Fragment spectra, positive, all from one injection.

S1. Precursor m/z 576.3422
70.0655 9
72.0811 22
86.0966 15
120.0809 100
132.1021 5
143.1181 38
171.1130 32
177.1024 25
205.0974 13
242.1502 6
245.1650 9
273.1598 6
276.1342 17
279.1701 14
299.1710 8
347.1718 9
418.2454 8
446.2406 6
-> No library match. No confident formula. Low-mass fragments fit 143.1181 C7H15N2O+, 132.1021 C6H14NO2+, 86.0966 C5H12N+, 72.0811 C4H10N+, 70.0655 C4H8N+. Possible markers: 86.0966 (leucine or isoleucine immonium). It comes off at 168 s.

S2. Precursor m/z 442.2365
70.0655 65 C4H8N+
72.0812 29 C4H10N+
84.0446 8 C4H6NO+
84.0810 25 C5H10N+
86.0967 78 C5H12N+
89.0598 17
110.0715 10 C5H8N3+
116.0708 17 C5H10NO2+
120.0809 100
121.0845 9
132.1020 8 C6H14NO2+
133.0858 11
136.0759 96 C8H10NO+
162.0916 33 C10H12NO+
283.1441 42 C17H19N2O2+ (loss of C7H13NO3)
284.1470 8
311.1382 8 C18H19N2O3+ (loss of C6H13NO2)
321.1811 13 C17H25N2O4+ (loss of C7H7NO)
-> Tentative composition C24H32N3O5+. A better scan would help confirm this. Confidence 0.63. It comes off at 170 s.
Candidates for C24H31N3O5 [M+H]+, with the chance of each: Tyr-Phe-Leu, CC(C)CC(NC(=O)C(Cc1ccccc1)NC(=O)C(N)Cc1ccc(O)cc1)C(=O)O (0.05) | Phe-Tyr-Leu, CC(C)CC(NC(=O)C(Cc1ccc(O)cc1)NC(=O)C(N)Cc1ccccc1)C(=O)O (0.04) | Phe-Tyr-Ile, CCC(C)C(NC(=O)C(Cc1ccc(O)cc1)NC(=O)C(N)Cc1ccccc1)C(=O)O (0.03) | something else (0.88)

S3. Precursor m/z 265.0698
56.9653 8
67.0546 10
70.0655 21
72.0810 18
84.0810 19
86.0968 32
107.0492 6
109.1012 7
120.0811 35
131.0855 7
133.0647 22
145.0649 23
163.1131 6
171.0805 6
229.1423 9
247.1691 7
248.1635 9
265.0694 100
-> The ion is C12H10N4NaO2+. This ion alone may not settle the call. It comes off at 165 s.

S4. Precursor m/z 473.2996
70.0655 21 C4H8N+
72.0811 6 C4H10N+
84.0810 4
86.0966 100 C5H12N+
87.0999 5
116.0708 5 C5H10NO2+
120.0809 5
132.1020 4
143.1181 4
159.0917 4 C10H11N2+
183.1134 4 C9H15N2O2+
200.1395 4
201.1234 22 C9H17N2O3+
228.1342 5 C10H18N3O3+
229.1189 14 C10H17N2O4+
229.1546 8 C11H21N2O3+
245.1863 14 C12H25N2O3+
-> Tentative composition C22H41N4O7+. A better scan would help confirm this. Confidence 0.81. It comes off at 169 s.

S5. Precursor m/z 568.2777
70.0655 72 C4H8N+
72.0811 55 C4H10N+
84.0446 6 C4H6NO+
84.0810 15 C5H10N+
86.0966 100 C5H12N+
110.0713 9 C5H8N3+
116.0707 10 C5H10NO2+
120.0810 24
129.1021 7
132.1021 7 C6H14NO2+
136.0758 13 C8H10NO+
143.1180 6 C7H15N2O+
159.0917 9 C10H11N2+
215.1392 17 C10H19N2O3+
229.1554 10 C11H21N2O3+
242.1497 6 C11H20N3O3+
246.1239 9 C13H16N3O2+
274.1180 19 C14H16N3O3+
-> Tentative composition C29H38N5O7+. Confidence 0.68. It comes off at 166 s.

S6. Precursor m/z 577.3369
70.0655 8 C4H8N+
72.0811 24 C4H10N+
86.0966 22 C5H12N+
120.0809 100
121.0844 7
143.1180 38 C7H15N2O+
171.1130 31 C8H15N2O2+
177.1024 24 C10H13N2O+
205.0975 12 C11H13N2O2+
242.1502 9 C11H20N3O3+
245.1647 8 C15H21N2O+
256.1290 6 C11H18N3O4+
273.1596 6 C16H21N2O2+
276.1340 18 C14H18N3O3+
279.1701 16 C15H23N2O3+
299.1707 9 C13H23N4O4+
347.1718 9 C17H23N4O4+
418.2450 8 C21H32N5O4+ (loss of C7H13NO3)
-> Ion C28H45N6O7+, likely [M+H]+ of C28H44N6O7; structure open. Confidence 0.88. It comes off at 171 s.

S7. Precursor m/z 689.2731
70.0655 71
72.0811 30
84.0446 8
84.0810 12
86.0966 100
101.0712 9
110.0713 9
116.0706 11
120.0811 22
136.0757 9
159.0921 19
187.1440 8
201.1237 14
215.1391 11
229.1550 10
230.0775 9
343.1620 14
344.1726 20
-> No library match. Candidate ion formulas, none certain: C25H45N4O18+ (97% of fragment height). Low-mass fragments fit 159.0921 C10H11N2+, 116.0706 C5H10NO2+, 110.0713 C5H8N3+, 101.0712 C4H9N2O+, 86.0966 C5H12N+, 84.0810 C5H10N+, 84.0446 C4H6NO+, 72.0811 C4H10N+, 70.0655 C4H8N+. Possible markers: 159.0921 (tryptophan immonium), 70.0655 (proline immonium). It comes off at 170 s.

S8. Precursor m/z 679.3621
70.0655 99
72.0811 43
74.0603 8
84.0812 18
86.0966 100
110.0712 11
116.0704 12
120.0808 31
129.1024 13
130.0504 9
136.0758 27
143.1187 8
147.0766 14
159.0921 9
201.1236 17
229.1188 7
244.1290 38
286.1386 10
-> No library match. No confident formula. Low-mass fragments fit 159.0921 C10H11N2+, 147.0766 C5H11N2O3+, 143.1187 C7H15N2O+, 130.0504 C5H8NO3+, 116.0704 C5H10NO2+, 110.0712 C5H8N3+, 86.0966 C5H12N+, 84.0812 C5H10N+, 74.0603 C3H8NO+, 72.0811 C4H10N+, 70.0655 C4H8N+. Possible markers: 86.0966 (leucine or isoleucine immonium), 84.0812 (lysine or pipecolate immonium), 70.0655 (proline immonium). It comes off at 167 s.

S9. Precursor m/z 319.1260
69.0704 10 C5H9+
70.0655 46 C4H8N+
72.0812 19 C4H10N+
84.0811 33 C5H10N+
86.0967 85 C5H12N+
107.0492 15 C7H7O+
116.0707 13 C5H10NO2+
120.0812 20
126.0552 20 C6H8NO2+ (loss of C8H12NNaO3)
132.1023 17 C6H14NO2+ (loss of C8H6NNaO3)
133.0650 21 C9H9O+ (loss of C5H11N2NaO4)
159.0921 12 C10H11N2+ (loss of C4H9NaO5)
231.1114 27 C11H16N2NaO2+ (loss of C3H4O3)
255.1125 15
282.1218 18 C13H18N2O5+•
283.1073 15
302.1027 15
319.1265 100 C14H20N2NaO5+ precursor
-> Tentative composition C14H20N2NaO5+. Confidence 0.70. It comes off at 165 s.

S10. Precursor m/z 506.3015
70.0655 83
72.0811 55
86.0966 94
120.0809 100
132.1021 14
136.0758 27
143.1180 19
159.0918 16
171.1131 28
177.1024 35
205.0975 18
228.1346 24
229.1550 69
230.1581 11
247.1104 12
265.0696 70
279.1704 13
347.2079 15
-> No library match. Candidate ion formulas, none certain: C30H40N3O4+ (89% of fragment height). Low-mass fragments fit 171.1131 C8H15N2O2+, 159.0918 C10H11N2+, 136.0758 C8H10NO+, 132.1021 C6H14NO2+, 86.0966 C5H12N+, 72.0811 C4H10N+, 70.0655 C4H8N+. Possible markers: 159.0918 (tryptophan immonium), 136.0758 (tyrosine immonium), 86.0966 (leucine or isoleucine immonium). It comes off at 163 s.

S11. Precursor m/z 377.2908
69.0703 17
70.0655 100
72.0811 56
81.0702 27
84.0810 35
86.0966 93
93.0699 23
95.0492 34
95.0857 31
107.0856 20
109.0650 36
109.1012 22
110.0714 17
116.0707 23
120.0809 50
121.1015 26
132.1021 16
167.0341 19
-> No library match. Candidate ion formulas, none certain: C21H37N4O2+ (96% of fragment height). Low-mass fragments fit 132.1021 C6H14NO2+, 121.1015 C9H13+, 116.0707 C5H10NO2+, 110.0714 C5H8N3+, 109.1012 C8H13+, 109.0650 C7H9O+, 107.0856 C8H11+, 95.0857 C7H11+, 95.0492 C6H7O+, 93.0699 C7H9+, 86.0966 C5H12N+, 84.0810 C5H10N+, 81.0702 C6H9+, 72.0811 C4H10N+, 70.0655 C4H8N+, 69.0703 C5H9+. Possible markers: 110.0714 (histidine immonium), 86.0966 (leucine or isoleucine immonium), 84.0810 (lysine or pipecolate immonium). It comes off at 170 s.

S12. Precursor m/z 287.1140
86.0967 6
157.0760 9 C10H9N2+ (loss of C4H6N2O3)
175.0868 100 C10H11N2O+ (loss of C4H4N2O2)
176.0903 10
184.0875 4 C11H10N3+ (loss of C3H5NO3)
186.1026 15 C11H12N3+ (loss of C3H3NO3)
202.0980 5 C11H12N3O+ (loss of C3H3NO2)
230.0927 68 C12H12N3O2+ (loss of C2H3NO)
231.0960 10
243.0878 3
255.0876 10 C13H11N4O2+ (loss of CH4O)
257.1033 7 C13H13N4O2+ (loss of CH2O)
268.1047 3
273.0983 26 C13H13N4O3+ (loss of CH2)
274.1017 5
-> Ion C14H15N4O3+, likely [M+H]+ of C14H14N4O3; structure open. Confidence 0.74. It comes off at 164 s.
Candidates for C14H14N4O3 [M+H]+, with the chance of each: 10-(methoxymethyl)-7,8-dimethylbenzo[g]pteridine-2,4-dione, COCn1c2nc(=O)[nH]c(=O)c-2nc2cc(C)c(C)cc21 (0.24) | something else (0.76)

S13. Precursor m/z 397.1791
70.0655 5 C4H8N+
86.0966 4 C5H12N+
148.0759 5 C9H10NO+
176.1072 8 C11H14NO+
192.1383 8 C12H18NO+
216.1387 8 C14H18NO+ (loss of C5H11NO4S)
234.1491 100 C14H20NO2+ (loss of C5H9NO3S)
235.1525 16
-> Tentative composition C19H29N2O5S+. Confidence 0.81. It comes off at 167 s.

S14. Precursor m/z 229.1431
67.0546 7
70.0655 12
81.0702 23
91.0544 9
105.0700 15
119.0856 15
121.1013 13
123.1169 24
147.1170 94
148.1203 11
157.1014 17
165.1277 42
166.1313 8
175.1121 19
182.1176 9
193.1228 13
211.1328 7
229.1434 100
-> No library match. No confident formula. Neutral losses: 2 H2O to 193.1228, 3 H2O to 175.1121, CH2O2 + H2O to 165.1277. Low-mass fragments fit 165.1277 C11H17O+, 123.1169 C9H15+, 121.1013 C9H13+, 81.0702 C6H9+, 70.0655 C4H8N+, 67.0546 C5H7+. It comes off at 172 s.

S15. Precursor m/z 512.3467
70.0655 96 C4H8N+
72.0811 26 C4H10N+
84.0809 12 C5H10N+
86.0966 96 C5H12N+
107.0494 5 C7H7O+
110.0715 6 C5H8N3+
116.0708 10 C5H10NO2+
120.0808 38
127.0867 11 C6H11N2O+
136.0757 13 C8H10NO+
155.0822 12 C7H11N2O2+
157.1337 24 C8H17N2O+
183.1495 9 C10H19N2O+
185.1285 23 C9H17N2O2+
207.1137 7 C11H15N2O2+
215.1394 100 C10H19N2O3+
216.1425 13
229.1545 12 C11H21N2O3+
-> Tentative composition C25H46N5O6+. Confidence 0.59. It comes off at 171 s.

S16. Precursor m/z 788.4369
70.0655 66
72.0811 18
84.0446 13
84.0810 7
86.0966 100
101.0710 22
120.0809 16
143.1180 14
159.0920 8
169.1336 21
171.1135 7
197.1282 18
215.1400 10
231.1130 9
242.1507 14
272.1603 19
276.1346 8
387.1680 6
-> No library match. No confident formula. Low-mass fragments fit 159.0920 C10H11N2+, 143.1180 C7H15N2O+, 101.0710 C4H9N2O+, 86.0966 C5H12N+, 84.0810 C5H10N+, 84.0446 C4H6NO+, 72.0811 C4H10N+, 70.0655 C4H8N+. Possible markers: 86.0966 (leucine or isoleucine immonium), 70.0655 (proline immonium). It comes off at 171 s.

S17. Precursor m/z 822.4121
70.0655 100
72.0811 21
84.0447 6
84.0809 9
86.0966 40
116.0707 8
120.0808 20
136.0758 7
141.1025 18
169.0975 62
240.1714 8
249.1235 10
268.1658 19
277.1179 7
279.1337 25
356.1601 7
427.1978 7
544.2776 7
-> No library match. No confident formula. Low-mass fragments fit 169.0975 C8H13N2O2+, 141.1025 C7H13N2O+, 116.0707 C5H10NO2+, 86.0966 C5H12N+, 84.0809 C5H10N+, 84.0447 C4H6NO+, 72.0811 C4H10N+, 70.0655 C4H8N+. Possible markers: 86.0966 (leucine or isoleucine immonium), 70.0655 (proline immonium). It comes off at 169 s.

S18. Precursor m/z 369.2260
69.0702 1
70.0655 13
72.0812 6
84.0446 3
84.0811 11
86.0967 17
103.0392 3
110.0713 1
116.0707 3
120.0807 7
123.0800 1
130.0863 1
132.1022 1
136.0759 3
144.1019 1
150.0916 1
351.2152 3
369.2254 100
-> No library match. No confident formula. Neutral losses: H2O to 351.2152. Low-mass fragments fit 150.0916 C9H12NO+, 136.0759 C8H10NO+, 132.1022 C6H14NO2+, 116.0707 C5H10NO2+, 110.0713 C5H8N3+, 103.0392 C4H7O3+, 86.0967 C5H12N+, 84.0811 C5H10N+, 84.0446 C4H6NO+, 72.0812 C4H10N+, 70.0655 C4H8N+, 69.0702 C5H9+. Possible markers: 136.0759 (tyrosine immonium), 86.0967 (leucine or isoleucine immonium), 84.0811 (lysine or pipecolate immonium). It comes off at 171 s.

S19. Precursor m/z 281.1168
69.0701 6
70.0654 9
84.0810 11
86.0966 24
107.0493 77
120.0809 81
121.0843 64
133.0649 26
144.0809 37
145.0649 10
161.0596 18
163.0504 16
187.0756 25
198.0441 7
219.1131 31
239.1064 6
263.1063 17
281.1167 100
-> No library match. No confident formula. Neutral losses: H2O to 263.1063. Low-mass fragments fit 144.0809 C10H10N+, 107.0493 C7H7O+, 86.0966 C5H12N+, 84.0810 C5H10N+, 70.0654 C4H8N+, 69.0701 C5H9+. Possible markers: 86.0966 (leucine or isoleucine immonium). It comes off at 167 s.

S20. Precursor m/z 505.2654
70.0655 100 C4H8N+
72.0812 25 C4H10N+
84.0447 10 C4H6NO+
84.0810 12 C5H10N+
86.0966 83 C5H12N+
110.0715 8 C5H8N3+
116.0707 14 C5H10NO2+
120.0809 36
132.1020 7 C6H14NO2+
136.0760 13 C8H10NO+
143.1184 7 C7H15N2O+
159.0919 10 C10H11N2+
166.0865 7 C9H12NO2+
177.1026 7 C10H13N2O+
215.1398 10 C10H19N2O3+
229.1551 23 C11H21N2O3+
243.1338 8 C11H19N2O4+
263.1389 38 C14H19N2O3+
-> Tentative composition C25H37N4O7+. Confidence 0.81. It comes off at 166 s.

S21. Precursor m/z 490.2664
70.0655 100 C4H8N+
72.0811 15 C4H10N+
84.0810 9 C5H10N+
86.0966 63 C5H12N+
104.0530 6
116.0707 9 C5H10NO2+
120.0809 18
132.1022 5 C6H14NO2+
155.1183 6 C8H15N2O+
159.0919 22 C10H11N2+
164.1072 8 C10H14NO+
183.1128 5 C9H15N2O2+
200.1415 17
229.1549 25 C11H21N2O3+
263.1390 73 C14H19N2O3+
264.1425 9
277.1907 11 C16H25N2O2+
305.1849 5
-> Ion C24H36N5O6+, likely [M+H]+ of C24H35N5O6; structure open. A better scan would help confirm this. Confidence 0.90. It comes off at 163 s.
Candidates for C24H35N5O6 [M+H]+, with the chance of each: CCC(C)C(NC(=O)C(N)CC(N)=O)C(=O)N1CCCC1C(=O)NC(Cc1ccccc1)C(=O)O (in silico) (0.14) | something else (0.86)

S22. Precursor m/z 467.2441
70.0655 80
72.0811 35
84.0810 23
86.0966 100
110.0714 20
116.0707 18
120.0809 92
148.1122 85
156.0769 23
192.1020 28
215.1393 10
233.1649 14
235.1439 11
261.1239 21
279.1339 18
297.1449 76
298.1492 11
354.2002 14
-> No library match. Candidate ion formulas, none certain: C21H35N6O4S+ (100% of fragment height). Low-mass fragments fit 156.0769 C6H10N3O2+, 148.1122 C10H14N+, 116.0707 C5H10NO2+, 110.0714 C5H8N3+, 86.0966 C5H12N+, 84.0810 C5H10N+, 72.0811 C4H10N+, 70.0655 C4H8N+. Possible markers: 110.0714 (histidine immonium), 86.0966 (leucine or isoleucine immonium), 84.0810 (lysine or pipecolate immonium). It comes off at 165 s.

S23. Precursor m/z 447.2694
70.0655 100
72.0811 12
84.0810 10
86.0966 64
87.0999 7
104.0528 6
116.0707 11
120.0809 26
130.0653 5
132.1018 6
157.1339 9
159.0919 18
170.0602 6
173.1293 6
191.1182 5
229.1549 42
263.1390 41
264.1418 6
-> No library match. Candidate ion formulas, none certain: C21H39N2O8+ (82% of fragment height). Low-mass fragments fit 159.0919 C10H11N2+, 157.1339 C8H17N2O+, 116.0707 C5H10NO2+, 86.0966 C5H12N+, 84.0810 C5H10N+, 72.0811 C4H10N+, 70.0655 C4H8N+. Possible markers: 159.0919 (tryptophan immonium), 86.0966 (leucine or isoleucine immonium), 70.0655 (proline immonium). It comes off at 164 s.

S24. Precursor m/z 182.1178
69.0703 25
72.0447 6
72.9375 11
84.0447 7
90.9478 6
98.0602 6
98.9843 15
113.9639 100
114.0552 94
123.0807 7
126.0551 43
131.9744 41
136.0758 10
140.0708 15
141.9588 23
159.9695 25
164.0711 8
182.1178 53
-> Ion C10H16NO2+, likely [M+H]+ of C10H15NO2; structure open. It comes off at 168 s.

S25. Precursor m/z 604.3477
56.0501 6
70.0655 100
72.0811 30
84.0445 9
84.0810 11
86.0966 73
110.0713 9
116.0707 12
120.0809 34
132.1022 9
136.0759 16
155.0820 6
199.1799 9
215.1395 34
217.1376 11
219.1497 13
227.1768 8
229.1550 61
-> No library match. No confident formula. Low-mass fragments fit 155.0820 C7H11N2O2+, 136.0759 C8H10NO+, 132.1022 C6H14NO2+, 116.0707 C5H10NO2+, 110.0713 C5H8N3+, 86.0966 C5H12N+, 84.0810 C5H10N+, 84.0445 C4H6NO+, 72.0811 C4H10N+, 70.0655 C4H8N+, 56.0501 C3H6N+. Possible markers: 136.0759 (tyrosine immonium), 86.0966 (leucine or isoleucine immonium), 70.0655 (proline immonium). It comes off at 164 s.

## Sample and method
Source: Mus musculus
Mass spectrometer: Q Exactive
Strain: C57BL/6N
Method: C18 UHPLC, Q Exactive, positive mode
Material: feces
Study: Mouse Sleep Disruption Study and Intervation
